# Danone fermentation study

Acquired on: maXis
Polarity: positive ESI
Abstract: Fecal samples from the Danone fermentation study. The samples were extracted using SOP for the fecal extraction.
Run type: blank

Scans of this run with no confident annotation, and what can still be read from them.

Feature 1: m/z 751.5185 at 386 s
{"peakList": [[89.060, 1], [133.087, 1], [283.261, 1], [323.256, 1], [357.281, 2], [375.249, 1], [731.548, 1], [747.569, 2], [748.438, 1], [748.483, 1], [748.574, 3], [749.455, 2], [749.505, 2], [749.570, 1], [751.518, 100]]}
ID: Tentative composition C37H76NaO13+. Another ion of the same compound would help confirm this.

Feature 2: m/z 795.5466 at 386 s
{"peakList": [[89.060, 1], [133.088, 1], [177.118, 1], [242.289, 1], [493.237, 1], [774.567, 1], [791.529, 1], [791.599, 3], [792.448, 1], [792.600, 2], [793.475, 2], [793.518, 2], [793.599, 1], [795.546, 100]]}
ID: Tentative composition C39H80NaO14+. Another ion of the same compound would help confirm this.

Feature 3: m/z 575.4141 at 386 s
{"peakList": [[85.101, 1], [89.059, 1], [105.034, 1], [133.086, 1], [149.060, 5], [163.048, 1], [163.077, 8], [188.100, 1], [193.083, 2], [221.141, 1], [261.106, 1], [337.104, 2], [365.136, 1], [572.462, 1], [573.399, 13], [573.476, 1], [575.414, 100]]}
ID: The ion is C29H60NaO9+. Another ion of the same compound would help confirm this.

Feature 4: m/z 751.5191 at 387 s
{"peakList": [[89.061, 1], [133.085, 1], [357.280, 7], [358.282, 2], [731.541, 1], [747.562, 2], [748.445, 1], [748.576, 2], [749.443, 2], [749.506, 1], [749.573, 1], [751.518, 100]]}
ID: Tentative composition C37H76NaO13+. Another ion of the same compound would help confirm this.

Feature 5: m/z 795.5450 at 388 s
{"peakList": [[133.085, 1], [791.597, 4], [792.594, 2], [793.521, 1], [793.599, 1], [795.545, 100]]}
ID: The ion is C39H80NaO14+. Another ion of the same compound would help confirm this.

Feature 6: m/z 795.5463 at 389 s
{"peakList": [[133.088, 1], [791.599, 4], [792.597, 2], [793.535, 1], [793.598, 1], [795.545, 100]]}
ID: Tentative composition C39H80NaO14+. Another ion of the same compound would help confirm this.

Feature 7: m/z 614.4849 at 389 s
{"peakList": [[85.103, 3, "C6H13+"], [89.061, 16, "C4H9O2+"], [90.065, 3], [99.119, 4], [103.042, 2], [113.133, 4, "C8H17+"], [125.134, 2, "C9H17+"], [127.150, 2], [133.086, 16, "C6H13O3+"], [175.098, 3, "C8H15O4+"], [177.113, 8, "C8H17O4+"], [178.112, 2], [183.213, 1, "C13H27+"], [221.142, 3], [265.139, 1], [315.291, 3, "C19H39O3+"], [415.250, 2], [416.257, 2], [553.436, 2, "C29H61O9+"], [597.396, 3], [597.457, 30, "C31H65O10+"], [598.414, 2], [598.462, 8], [599.466, 2], [611.368, 3], [611.443, 2], [612.466, 2], [614.485, 100, "C31H68NO10+ precursor"]]}
ID: [M+NH4]+ of C31H64O10; a weak lead is CCCCCCCCCCCCCOCCOCCOCCOCCOCCOCCOCCOCCOCCO or something close to it. Likely class: Organooxygen compounds.
Possible structures for C31H64O10 [M+NH4]+ (probability): CCCCCCCCCCCCCOCCOCCOCCOCCOCCOCCOCCOCCOCCO 37%; CC(C)CCCCCCCCCCOCCOCCOCCOCCOCCOCCOCCOCCOCCO 6%; CCCCCCCCCCC(C)COCCOCCOCCOCCOCCOCCOCCOCCOCCO 4%; something else 53%

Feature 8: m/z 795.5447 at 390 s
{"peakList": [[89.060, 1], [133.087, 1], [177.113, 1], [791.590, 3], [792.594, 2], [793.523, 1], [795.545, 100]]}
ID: Tentative composition C39H80NaO14+. Another ion of the same compound would help confirm this.

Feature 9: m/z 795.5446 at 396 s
{"peakList": [[89.061, 1, "C4H9O2+"], [133.086, 1, "C6H13O3+"], [355.267, 1, "C24H35O2+"], [501.258, 7, "C21H41O13+"], [502.257, 1], [791.594, 3], [792.598, 2], [795.544, 100, "C39H80NaO14+ precursor"]]}
ID: Tentative composition C39H80NaO14+. Another ion of the same compound would help confirm this.

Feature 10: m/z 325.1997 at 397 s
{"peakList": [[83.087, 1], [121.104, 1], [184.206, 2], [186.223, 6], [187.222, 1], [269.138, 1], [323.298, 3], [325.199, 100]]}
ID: The ion is C16H30NaO5+. Another ion of the same compound would help confirm this.

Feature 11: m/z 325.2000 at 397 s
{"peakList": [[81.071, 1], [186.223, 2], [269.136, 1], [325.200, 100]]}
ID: The ion is C16H30NaO5+. Another ion of the same compound would help confirm this.

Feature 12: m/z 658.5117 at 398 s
{"peakList": [[85.101, 4, "C6H13+"], [87.046, 2], [89.060, 19, "C4H9O2+"], [91.076, 1, "C4H11O2+"], [99.118, 3, "C7H15+"], [103.041, 3], [113.134, 4, "C8H17+"], [117.092, 2, "C6H13O2+"], [127.150, 2], [131.071, 1, "C6H11O3+"], [133.087, 21, "C6H13O3+"], [134.089, 1], [147.067, 1, "C6H11O4+"], [177.112, 9, "C8H17O4+"], [183.210, 4, "C13H27+"], [191.092, 1, "C8H15O5+"], [221.136, 2], [271.264, 3, "C17H35O2+"], [309.193, 1, "C14H29O7+"], [315.282, 1], [355.282, 3], [459.280, 2, "C20H43O11+"], [473.260, 2], [641.484, 19, "C33H69O11+"], [642.487, 6], [643.498, 1], [655.460, 2], [658.512, 100, "C33H72NO11+ precursor"]]}
ID: [M+NH4]+ of C33H68O11; a weak lead is C13-Alcohol-10-ethoxylate, CCCCCCCCCCCCCOCCOCCOCCOCCOCCOCCOCCOCCOCCOCCO or something close to it. Likely class: Organooxygen compounds.
Possible structures for C33H68O11 [M+NH4]+ (probability): C13-Alcohol-10-ethoxylate, CCCCCCCCCCCCCOCCOCCOCCOCCOCCOCCOCCOCCOCCOCCO 40%; CC(C)CCCCCCCCCCOCCOCCOCCOCCOCCOCCOCCOCCOCCOCCO 7%; something else 53%

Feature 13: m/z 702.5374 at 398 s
{"peakList": [[85.102, 4, "C6H13+"], [87.046, 3], [89.061, 23, "C4H9O2+"], [90.064, 1], [99.118, 3, "C7H15+"], [103.039, 3, "C4H7O3+"], [111.120, 1], [113.133, 2, "C8H17+"], [117.092, 3, "C6H13O2+"], [127.149, 2, "C9H19+"], [131.074, 2], [133.086, 20, "C6H13O3+"], [134.091, 2], [141.166, 1, "C10H21+"], [177.114, 11, "C8H17O4+"], [183.214, 4], [184.076, 2, "C12H10NO+"], [221.142, 3, "C13H19NO2+•"], [227.240, 1], [271.263, 2, "C17H35O2+"], [315.292, 2, "C19H39O3+"], [685.509, 10, "C35H73O12+"], [686.516, 5], [687.524, 3], [699.430, 2], [699.492, 1], [700.446, 2], [702.538, 100, "C35H76NO12+ precursor"]]}
ID: [M+NH4]+ of C35H72O12; a weak lead is CCCCCCCCCCCCCOCCOCCOCCOCCOCCOCCOCCOCCOCCOCCOCCO or something close to it. Likely class: Organooxygen compounds.
Possible structures for C35H72O12 [M+NH4]+ (probability): CCCCCCCCCCCCCOCCOCCOCCOCCOCCOCCOCCOCCOCCOCCOCCO 41%; CC(C)CCCCCCCCCCOCCOCCOCCOCCOCCOCCOCCOCCOCCOCCOCCO 7%; something else 52%

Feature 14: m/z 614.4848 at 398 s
{"peakList": [[85.102, 4, "C6H13+"], [87.044, 2, "C4H7O2+"], [89.061, 16, "C4H9O2+"], [99.118, 2, "C7H15+"], [103.038, 2, "C4H7O3+"], [111.118, 1], [113.132, 2, "C8H17+"], [117.091, 1], [127.149, 2, "C9H19+"], [133.087, 19, "C6H13O3+"], [134.090, 1], [141.165, 1], [177.113, 9, "C8H17O4+"], [183.211, 2, "C13H27+"], [184.220, 1], [221.137, 3], [227.237, 1, "C15H31O+"], [271.265, 2, "C17H35O2+"], [315.291, 1, "C19H39O3+"], [371.226, 1], [415.254, 4, "C18H39O10+"], [416.263, 1], [429.234, 1], [597.458, 27, "C31H65O10+"], [598.462, 9], [599.469, 3], [611.431, 1], [614.486, 100, "C31H68NO10+ precursor"]]}
ID: [M+NH4]+ of C31H64O10; a weak lead is CCCCCCCCCCCCCOCCOCCOCCOCCOCCOCCOCCOCCOCCO or something close to it. Likely class: Organooxygen compounds.
Possible structures for C31H64O10 [M+NH4]+ (probability): CCCCCCCCCCCCCOCCOCCOCCOCCOCCOCCOCCOCCOCCO 37%; CC(C)CCCCCCCCCCOCCOCCOCCOCCOCCOCCOCCOCCOCCO 6%; CCCCCCCCCCC(C)COCCOCCOCCOCCOCCOCCOCCOCCOCCO 4%; something else 53%

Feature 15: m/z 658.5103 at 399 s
{"peakList": [[85.102, 6, "C6H13+"], [87.047, 2], [89.061, 19, "C4H9O2+"], [99.117, 3, "C7H15+"], [103.040, 2, "C4H7O3+"], [111.120, 1], [113.133, 3, "C8H17+"], [117.092, 2, "C6H13O2+"], [127.150, 2], [133.087, 26, "C6H13O3+"], [134.090, 2], [177.113, 13, "C8H17O4+"], [178.119, 1], [183.211, 3, "C13H27+"], [221.139, 3, "C10H21O5+"], [235.120, 1, "C10H19O6+"], [271.263, 3, "C17H35O2+"], [309.197, 1], [315.285, 3], [445.229, 1], [459.278, 3], [597.455, 1], [641.488, 20, "C33H69O11+"], [642.492, 9], [643.489, 2], [655.461, 3], [656.460, 1], [658.512, 100, "C33H72NO11+ precursor"]]}
ID: [M+NH4]+ of C33H68O11; a weak lead is C13-Alcohol-10-ethoxylate, CCCCCCCCCCCCCOCCOCCOCCOCCOCCOCCOCCOCCOCCOCCO or something close to it. Likely class: Organooxygen compounds.
Possible structures for C33H68O11 [M+NH4]+ (probability): C13-Alcohol-10-ethoxylate, CCCCCCCCCCCCCOCCOCCOCCOCCOCCOCCOCCOCCOCCOCCO 40%; CC(C)CCCCCCCCCCOCCOCCOCCOCCOCCOCCOCCOCCOCCOCCO 7%; something else 53%

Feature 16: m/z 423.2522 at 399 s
{"peakList": [[134.985, 15, "C3H4O4P+"], [152.996, 27, "C3H6O5P+"], [162.980, 20, "C4H4O5P+"], [180.991, 100, "C4H6O6P+"], [181.994, 5], [199.001, 19, "C4H8O7P+"], [237.054, 36, "C8H14O6P+"], [238.057, 3], [255.064, 5, "C8H16O7P+"], [293.116, 22, "C12H22O6P+"], [294.119, 2], [311.127, 19, "C12H24O7P+"], [312.130, 2], [349.179, 12, "C16H30O6P+"], [367.189, 23, "C16H32O7P+"], [368.193, 4], [423.253, 25, "C20H40O7P+ precursor"]]}
ID: Likely dibutyl 2-dibutoxyphosphorylbutanedioate, CCCCOC(=O)CC(C(=O)OCCCC)P(=O)(OCCCC)OCCCC (C20H39O7P, [M+H]+).
Possible structures for C20H39O7P [M+H]+ (probability): dibutyl 2-dibutoxyphosphorylbutanedioate, CCCCOC(=O)CC(C(=O)OCCCC)P(=O)(OCCCC)OCCCC 76%; something else 24%

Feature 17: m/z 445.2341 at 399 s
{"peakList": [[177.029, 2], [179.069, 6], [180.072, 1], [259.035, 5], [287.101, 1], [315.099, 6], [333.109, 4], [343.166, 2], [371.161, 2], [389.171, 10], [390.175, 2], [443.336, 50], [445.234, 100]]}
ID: Tentative composition C20H39NaO7P+.

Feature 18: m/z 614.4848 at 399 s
{"peakList": [[85.103, 4], [87.046, 1, "C4H7O2+"], [89.061, 20, "C4H9O2+"], [99.117, 2, "C7H15+"], [103.041, 2], [113.133, 1, "C8H17+"], [117.091, 1], [127.148, 2, "C9H19+"], [133.087, 27, "C6H13O3+"], [141.165, 1], [147.068, 1], [177.113, 11, "C8H17O4+"], [183.212, 3, "C13H27+"], [221.140, 2, "C10H21O5+"], [227.233, 1], [265.165, 1], [271.262, 4], [315.293, 2, "C19H39O3+"], [327.204, 1, "C14H31O8+"], [415.254, 3, "C18H39O10+"], [553.427, 2], [597.459, 31, "C31H65O10+"], [598.410, 1], [598.462, 10], [599.466, 3], [611.436, 2], [612.435, 1], [614.485, 100, "C31H68NO10+ precursor"]]}
ID: [M+NH4]+ of C31H64O10; a weak lead is CCCCCCCCCCCCCOCCOCCOCCOCCOCCOCCOCCOCCOCCO or something close to it. Likely class: Organooxygen compounds.
Possible structures for C31H64O10 [M+NH4]+ (probability): CCCCCCCCCCCCCOCCOCCOCCOCCOCCOCCOCCOCCOCCO 37%; CC(C)CCCCCCCCCCOCCOCCOCCOCCOCCOCCOCCOCCOCCO 6%; CCCCCCCCCCC(C)COCCOCCOCCOCCOCCOCCOCCOCCOCCO 4%; something else 53%

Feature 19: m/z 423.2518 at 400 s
{"peakList": [[134.985, 15, "C3H4O4P+"], [152.996, 27, "C3H6O5P+"], [162.980, 20, "C4H4O5P+"], [180.991, 100, "C4H6O6P+"], [181.995, 4], [199.002, 20, "C4H8O7P+"], [237.053, 39, "C8H14O6P+"], [238.057, 3], [239.150, 2], [255.064, 5, "C8H16O7P+"], [293.116, 24, "C12H22O6P+"], [294.119, 3], [311.126, 20, "C12H24O7P+"], [312.129, 2], [349.179, 11, "C16H30O6P+"], [367.190, 25, "C16H32O7P+"], [368.193, 3], [423.252, 30, "C20H40O7P+ precursor"]]}
ID: Likely dibutyl 2-dibutoxyphosphorylbutanedioate, CCCCOC(=O)CC(C(=O)OCCCC)P(=O)(OCCCC)OCCCC (C20H39O7P, [M+H]+).
Possible structures for C20H39O7P [M+H]+ (probability): dibutyl 2-dibutoxyphosphorylbutanedioate, CCCCOC(=O)CC(C(=O)OCCCC)P(=O)(OCCCC)OCCCC 76%; something else 24%
